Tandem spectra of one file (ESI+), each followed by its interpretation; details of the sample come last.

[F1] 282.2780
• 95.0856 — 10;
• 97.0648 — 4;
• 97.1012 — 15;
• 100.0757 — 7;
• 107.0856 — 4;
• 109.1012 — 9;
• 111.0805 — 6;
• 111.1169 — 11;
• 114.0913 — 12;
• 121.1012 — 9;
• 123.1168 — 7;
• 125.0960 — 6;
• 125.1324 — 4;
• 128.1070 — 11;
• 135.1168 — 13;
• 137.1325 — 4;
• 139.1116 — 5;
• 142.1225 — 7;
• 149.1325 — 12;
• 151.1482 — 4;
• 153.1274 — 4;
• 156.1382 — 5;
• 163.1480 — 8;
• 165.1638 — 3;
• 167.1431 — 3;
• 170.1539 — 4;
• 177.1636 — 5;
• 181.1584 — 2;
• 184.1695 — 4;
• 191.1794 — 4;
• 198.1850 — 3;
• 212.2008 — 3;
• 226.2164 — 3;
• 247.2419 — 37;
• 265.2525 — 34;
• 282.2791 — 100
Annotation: Peaks explained: 265.2525 C18H33O+, 247.2419 C18H31+. A weak lead: FA 18:1 amide, C18H35NO, [M+H]+. Estimated probability 0.50. Eluted at 77.8 min.

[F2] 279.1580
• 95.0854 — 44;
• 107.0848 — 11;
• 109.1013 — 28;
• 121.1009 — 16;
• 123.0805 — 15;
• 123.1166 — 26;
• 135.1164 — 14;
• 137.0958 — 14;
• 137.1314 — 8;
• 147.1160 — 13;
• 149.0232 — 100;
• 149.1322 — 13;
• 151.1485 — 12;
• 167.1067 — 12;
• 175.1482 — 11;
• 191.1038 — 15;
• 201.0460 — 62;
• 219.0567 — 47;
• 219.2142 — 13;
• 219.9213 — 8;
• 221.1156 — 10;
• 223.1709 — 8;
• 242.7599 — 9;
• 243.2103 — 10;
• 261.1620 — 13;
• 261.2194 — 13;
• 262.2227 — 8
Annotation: Ion C16H23O4+, likely [M+H]+ of C16H22O4; structure open. Estimated probability 0.97. Eluted at 77.9 min.
Chance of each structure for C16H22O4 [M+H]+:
Dibutyl phthalate, CCCCOC(=O)c1ccccc1C(=O)OCCCC, p=0.30
Diisobutyl phthalate, CC(C)COC(=O)c1ccccc1C(=O)OCC(C)C, p=0.07
other, p=0.63

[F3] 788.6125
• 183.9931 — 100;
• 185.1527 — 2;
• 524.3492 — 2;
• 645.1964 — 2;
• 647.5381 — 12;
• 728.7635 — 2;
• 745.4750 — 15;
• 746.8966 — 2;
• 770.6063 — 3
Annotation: Tentative composition C44H87NO8P+. Eluted at 77.9 min.

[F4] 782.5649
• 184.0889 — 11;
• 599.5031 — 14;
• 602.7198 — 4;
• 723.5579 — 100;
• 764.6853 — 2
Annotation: Probably PC 34:1, C42H82NO8P, as [M+Na]+. This scan alone may not settle the call. Estimated probability 0.89. Eluted at 78.0 min.

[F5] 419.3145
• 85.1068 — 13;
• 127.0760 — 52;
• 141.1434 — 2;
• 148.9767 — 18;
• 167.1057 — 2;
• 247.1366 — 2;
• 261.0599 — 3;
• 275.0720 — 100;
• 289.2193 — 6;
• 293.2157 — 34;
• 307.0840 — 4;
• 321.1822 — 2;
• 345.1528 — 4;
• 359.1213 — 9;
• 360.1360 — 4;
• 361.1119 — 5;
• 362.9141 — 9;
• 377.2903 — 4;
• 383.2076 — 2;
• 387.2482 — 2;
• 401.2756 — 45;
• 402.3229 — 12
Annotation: The ion is C26H43O4+. This scan alone may not settle the call. Some main peaks are unassigned, so the spectrum may be mixed. Eluted at 78.0 min.

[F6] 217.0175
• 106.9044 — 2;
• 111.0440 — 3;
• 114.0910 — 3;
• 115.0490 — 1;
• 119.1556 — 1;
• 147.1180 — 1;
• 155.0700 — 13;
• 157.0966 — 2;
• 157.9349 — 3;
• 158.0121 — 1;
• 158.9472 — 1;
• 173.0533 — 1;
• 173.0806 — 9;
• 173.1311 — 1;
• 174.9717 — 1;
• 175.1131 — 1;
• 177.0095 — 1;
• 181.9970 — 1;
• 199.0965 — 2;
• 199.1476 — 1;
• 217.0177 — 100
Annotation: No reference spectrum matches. No formula scored well. By mass alone: 111.0440 C6H7O2+. Eluted at 78.1 min.

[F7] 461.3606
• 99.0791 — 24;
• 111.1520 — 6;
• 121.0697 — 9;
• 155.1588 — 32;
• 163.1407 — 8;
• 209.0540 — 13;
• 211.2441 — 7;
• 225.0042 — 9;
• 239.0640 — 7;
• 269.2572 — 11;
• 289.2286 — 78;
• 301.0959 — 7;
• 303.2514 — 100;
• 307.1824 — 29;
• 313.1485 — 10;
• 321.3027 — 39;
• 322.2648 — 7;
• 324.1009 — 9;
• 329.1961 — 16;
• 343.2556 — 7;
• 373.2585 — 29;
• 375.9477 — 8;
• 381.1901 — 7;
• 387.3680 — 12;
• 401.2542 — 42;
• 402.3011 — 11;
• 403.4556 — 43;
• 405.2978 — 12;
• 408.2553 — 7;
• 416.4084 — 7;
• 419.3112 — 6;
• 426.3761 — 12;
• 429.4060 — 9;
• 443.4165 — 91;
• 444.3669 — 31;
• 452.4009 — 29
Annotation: Tentative composition C29H49O4+. This scan alone may not settle the call. Eluted at 78.2 min.

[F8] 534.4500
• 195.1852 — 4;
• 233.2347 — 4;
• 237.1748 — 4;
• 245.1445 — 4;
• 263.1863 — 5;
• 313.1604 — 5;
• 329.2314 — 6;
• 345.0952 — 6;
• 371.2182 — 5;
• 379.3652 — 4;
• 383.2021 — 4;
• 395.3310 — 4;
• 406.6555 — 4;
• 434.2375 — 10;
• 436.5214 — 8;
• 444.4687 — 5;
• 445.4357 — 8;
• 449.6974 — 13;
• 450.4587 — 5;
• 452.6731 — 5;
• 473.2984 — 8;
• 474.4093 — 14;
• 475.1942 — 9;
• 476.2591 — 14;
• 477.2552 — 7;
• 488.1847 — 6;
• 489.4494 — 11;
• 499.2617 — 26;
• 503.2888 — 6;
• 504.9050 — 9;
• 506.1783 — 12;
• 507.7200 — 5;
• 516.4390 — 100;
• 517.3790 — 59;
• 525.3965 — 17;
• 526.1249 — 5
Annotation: Tentative composition C33H60NO4+. Eluted at 78.3 min.

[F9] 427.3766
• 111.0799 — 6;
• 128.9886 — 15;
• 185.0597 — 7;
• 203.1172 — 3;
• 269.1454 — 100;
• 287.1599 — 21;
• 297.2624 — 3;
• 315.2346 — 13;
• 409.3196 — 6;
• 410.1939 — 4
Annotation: The ion is C26H51O4+. This scan alone may not settle the call. Some main peaks are unassigned, so the spectrum may be mixed. Eluted at 78.3 min.

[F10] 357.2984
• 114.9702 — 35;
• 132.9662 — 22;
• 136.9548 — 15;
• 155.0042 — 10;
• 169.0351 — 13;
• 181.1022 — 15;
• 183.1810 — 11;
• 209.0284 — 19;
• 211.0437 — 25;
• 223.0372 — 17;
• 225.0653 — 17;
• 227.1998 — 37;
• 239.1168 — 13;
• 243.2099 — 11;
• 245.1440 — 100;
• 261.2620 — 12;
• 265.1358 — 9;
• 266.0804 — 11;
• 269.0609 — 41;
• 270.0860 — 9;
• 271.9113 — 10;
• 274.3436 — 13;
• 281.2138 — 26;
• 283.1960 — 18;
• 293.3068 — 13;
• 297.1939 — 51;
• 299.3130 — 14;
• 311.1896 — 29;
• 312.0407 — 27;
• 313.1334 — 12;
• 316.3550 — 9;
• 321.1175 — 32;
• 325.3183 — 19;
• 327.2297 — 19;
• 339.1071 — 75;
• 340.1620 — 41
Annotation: Tentative composition C21H41O4+. Some main peaks are unassigned, so the spectrum may be mixed. Eluted at 78.3 min.

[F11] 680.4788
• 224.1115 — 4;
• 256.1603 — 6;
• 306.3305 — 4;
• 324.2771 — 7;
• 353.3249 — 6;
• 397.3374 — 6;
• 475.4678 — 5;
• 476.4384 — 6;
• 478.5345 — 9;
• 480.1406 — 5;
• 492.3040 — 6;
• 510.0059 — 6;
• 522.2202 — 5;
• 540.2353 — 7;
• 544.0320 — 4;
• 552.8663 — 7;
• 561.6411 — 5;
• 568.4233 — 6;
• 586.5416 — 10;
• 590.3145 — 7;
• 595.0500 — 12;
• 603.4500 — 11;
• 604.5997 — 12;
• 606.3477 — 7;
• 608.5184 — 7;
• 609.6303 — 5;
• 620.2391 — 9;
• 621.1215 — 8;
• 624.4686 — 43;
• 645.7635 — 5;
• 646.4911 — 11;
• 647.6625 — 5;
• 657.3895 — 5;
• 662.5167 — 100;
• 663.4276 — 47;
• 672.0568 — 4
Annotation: Tentative composition C42H67NO4P+. This ion alone may not settle the call. Some main peaks are unassigned, so the spectrum may be mixed. Eluted at 78.4 min.

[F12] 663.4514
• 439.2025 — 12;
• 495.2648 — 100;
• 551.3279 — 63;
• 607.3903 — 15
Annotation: Fragment formulas: 607.3903 C38H56O4P+, 551.3279 C34H48O4P+, 495.2648 C30H40O4P+, 439.2025 C26H32O4P+. Likely Tris(2,4-di-tert-butylphenyl)phosphate, CC(C)(C)c1ccc(OP(=O)(Oc2ccc(C(C)(C)C)cc2C(C)(C)C)Oc2ccc(C(C)(C)C)cc2C(C)(C)C)c(C(C)(C)C)c1 (C42H63O4P, [M+H]+). Class: Organic phosphoric acids and derivatives. Estimated probability 0.80. Eluted at 78.4 min.
Chance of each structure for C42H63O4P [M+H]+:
Tris(2,4-di-tert-butylphenyl)phosphate, CC(C)(C)c1ccc(OP(=O)(Oc2ccc(C(C)(C)C)cc2C(C)(C)C)Oc2ccc(C(C)(C)C)cc2C(C)(C)C)c(C(C)(C)C)c1, p=0.80
tris(3,5-ditert-butylphenyl) phosphate, CC(C)(C)c1cc(OP(=O)(Oc2cc(C(C)(C)C)cc(C(C)(C)C)c2)Oc2cc(C(C)(C)C)cc(C(C)(C)C)c2)cc(C(C)(C)C)c1, p=0.04
other, p=0.16

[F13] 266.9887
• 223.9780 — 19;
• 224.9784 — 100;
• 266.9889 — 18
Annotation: Likely inorganic or metal-containing ion. Estimated probability 0.80. Eluted at 78.4 min.

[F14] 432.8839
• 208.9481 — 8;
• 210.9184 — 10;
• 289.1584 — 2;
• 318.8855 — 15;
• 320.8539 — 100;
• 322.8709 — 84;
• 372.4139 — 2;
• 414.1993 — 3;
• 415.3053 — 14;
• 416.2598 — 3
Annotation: Likely inorganic or metal-containing ion. This scan alone may not settle the call. Estimated probability 0.78. Eluted at 78.5 min.

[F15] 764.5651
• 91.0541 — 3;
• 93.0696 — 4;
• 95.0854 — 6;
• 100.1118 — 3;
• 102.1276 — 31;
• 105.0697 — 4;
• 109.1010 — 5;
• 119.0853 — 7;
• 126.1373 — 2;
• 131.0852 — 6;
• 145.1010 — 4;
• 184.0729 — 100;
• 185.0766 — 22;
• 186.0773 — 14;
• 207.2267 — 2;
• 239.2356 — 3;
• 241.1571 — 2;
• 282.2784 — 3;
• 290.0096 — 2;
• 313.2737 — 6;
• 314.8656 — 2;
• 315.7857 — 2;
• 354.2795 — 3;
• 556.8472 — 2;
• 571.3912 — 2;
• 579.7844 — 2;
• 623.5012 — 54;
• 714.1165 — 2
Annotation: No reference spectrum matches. No formula scored well. By mass alone: 131.0852 C10H11+, 119.0853 C9H11+, 102.1276 C6H16N+. Eluted at 78.5 min.

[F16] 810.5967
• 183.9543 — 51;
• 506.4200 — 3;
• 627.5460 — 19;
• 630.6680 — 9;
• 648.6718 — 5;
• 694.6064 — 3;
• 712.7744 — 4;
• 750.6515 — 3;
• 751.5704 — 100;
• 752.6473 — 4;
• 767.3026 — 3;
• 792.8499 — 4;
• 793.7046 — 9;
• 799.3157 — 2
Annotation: Tentative composition C46H85NO8P+. Eluted at 78.6 min.

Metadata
Source: Mus musculus
Acquired on: LTQ Orbitrap Velos
Study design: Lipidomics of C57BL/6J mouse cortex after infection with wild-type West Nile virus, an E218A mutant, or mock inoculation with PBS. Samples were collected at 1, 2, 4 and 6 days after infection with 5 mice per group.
Sample: time: 4 days; extract: MPLEx chloroform/methanol, lipid phase; method: LC-MS/MS lipidomics, positive mode, C18 150 mm; strain: C57BL/6J; treatment: mock (PBS); material: brain cortex
Study: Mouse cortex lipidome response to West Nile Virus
Keywords: omics, lipidomics, WNV
